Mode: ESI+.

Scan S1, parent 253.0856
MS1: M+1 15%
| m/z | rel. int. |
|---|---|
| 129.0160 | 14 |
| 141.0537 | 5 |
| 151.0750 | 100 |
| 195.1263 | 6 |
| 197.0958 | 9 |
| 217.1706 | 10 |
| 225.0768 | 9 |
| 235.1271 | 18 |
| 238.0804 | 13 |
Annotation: Tentative composition C16H13O3+. Retention time: 76.2 min. Energy setting: 35.

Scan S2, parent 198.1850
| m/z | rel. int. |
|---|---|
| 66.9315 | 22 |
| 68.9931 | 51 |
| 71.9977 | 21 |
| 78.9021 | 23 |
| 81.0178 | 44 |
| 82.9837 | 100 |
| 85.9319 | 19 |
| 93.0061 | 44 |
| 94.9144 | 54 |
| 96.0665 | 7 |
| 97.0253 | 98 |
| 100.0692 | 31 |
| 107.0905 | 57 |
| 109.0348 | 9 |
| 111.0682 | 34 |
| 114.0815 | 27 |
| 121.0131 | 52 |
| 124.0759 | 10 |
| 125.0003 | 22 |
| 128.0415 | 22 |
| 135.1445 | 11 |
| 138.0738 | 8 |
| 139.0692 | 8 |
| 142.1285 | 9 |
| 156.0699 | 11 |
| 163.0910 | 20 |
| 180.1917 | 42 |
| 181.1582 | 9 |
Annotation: Tentative composition C12H24NO+. Much of the strong signal is not assigned to this ion. Retention time: 76.1 min. Energy setting: 35.

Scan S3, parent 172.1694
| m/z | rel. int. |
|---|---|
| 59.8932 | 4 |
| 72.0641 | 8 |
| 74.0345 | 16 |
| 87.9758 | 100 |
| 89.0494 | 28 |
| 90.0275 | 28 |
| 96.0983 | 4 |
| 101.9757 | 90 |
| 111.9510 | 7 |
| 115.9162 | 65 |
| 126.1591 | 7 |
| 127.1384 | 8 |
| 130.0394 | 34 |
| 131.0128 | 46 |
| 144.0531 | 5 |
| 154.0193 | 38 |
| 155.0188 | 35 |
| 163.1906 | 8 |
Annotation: Tentative composition C10H22NO+. Much of the strong signal is not assigned to this ion. The spectrum may be mixed. Retention time: 76.0 min. Energy setting: 35.

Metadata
MS platform: LTQ-FT (Thermo Fisher Scientific)
This injection: blank injection
Dataset: LC-MS analysis of parsley
